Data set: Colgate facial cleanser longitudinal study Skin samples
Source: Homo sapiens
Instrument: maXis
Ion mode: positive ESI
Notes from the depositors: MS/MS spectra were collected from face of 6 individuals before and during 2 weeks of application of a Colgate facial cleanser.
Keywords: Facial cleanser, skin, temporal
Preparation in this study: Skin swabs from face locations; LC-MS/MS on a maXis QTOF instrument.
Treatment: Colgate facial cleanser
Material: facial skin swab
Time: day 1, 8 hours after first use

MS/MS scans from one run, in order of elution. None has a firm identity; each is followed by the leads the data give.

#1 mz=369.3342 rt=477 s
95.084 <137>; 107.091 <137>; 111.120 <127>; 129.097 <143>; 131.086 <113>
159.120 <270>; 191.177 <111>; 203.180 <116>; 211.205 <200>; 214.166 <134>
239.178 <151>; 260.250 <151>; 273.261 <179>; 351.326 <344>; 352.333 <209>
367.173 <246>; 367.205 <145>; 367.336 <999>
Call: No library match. No confident formula. Neutral losses: H2O to 351.326. Fragments with one fitting formula: 131.086 C10H11+.

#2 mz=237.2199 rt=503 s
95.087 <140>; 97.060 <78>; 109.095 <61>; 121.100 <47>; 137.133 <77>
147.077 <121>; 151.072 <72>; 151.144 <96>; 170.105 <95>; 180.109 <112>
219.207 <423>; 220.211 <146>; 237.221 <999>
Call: Composition C16H29O+; not identified further. A better scan would help confirm this.

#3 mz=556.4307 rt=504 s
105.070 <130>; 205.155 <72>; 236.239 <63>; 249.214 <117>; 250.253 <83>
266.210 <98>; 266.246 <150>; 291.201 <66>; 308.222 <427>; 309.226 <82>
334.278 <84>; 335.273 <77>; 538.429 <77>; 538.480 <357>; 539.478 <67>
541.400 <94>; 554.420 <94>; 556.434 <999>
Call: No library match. No confident formula. Fragments with one fitting formula: 105.070 C8H9+.

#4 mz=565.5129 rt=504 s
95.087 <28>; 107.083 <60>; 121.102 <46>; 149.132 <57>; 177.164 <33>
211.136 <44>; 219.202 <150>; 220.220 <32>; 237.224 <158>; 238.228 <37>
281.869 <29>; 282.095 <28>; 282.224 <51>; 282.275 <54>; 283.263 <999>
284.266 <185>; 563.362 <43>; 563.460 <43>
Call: Composition C36H69O4+; not identified further. A better scan would help confirm this. (p = 0.90).
Peak formulas, by exact mass: 283.263 = C18H35O2+; 149.132 = C11H17+; 121.102 = C9H13+

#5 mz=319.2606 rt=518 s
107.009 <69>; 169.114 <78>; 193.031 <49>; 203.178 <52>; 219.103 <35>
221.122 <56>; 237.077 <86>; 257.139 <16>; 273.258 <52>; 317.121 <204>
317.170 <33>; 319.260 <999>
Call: Composition C19H36NaO2+; not identified further. Another ion of the same compound would help confirm this.

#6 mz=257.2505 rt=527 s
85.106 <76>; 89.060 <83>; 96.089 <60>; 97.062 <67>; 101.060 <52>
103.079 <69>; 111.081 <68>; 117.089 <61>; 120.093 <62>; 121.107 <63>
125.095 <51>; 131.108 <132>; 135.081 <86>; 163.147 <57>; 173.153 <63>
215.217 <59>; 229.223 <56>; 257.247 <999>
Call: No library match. No confident formula.

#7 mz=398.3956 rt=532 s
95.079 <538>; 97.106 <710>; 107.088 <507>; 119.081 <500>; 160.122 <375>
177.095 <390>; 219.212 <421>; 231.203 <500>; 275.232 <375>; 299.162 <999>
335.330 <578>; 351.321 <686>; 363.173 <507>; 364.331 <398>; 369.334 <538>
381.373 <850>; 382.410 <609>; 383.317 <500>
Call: Tentative composition C25H52NO2+. A better scan would help confirm this. Much of the strong signal is not assigned to this ion.
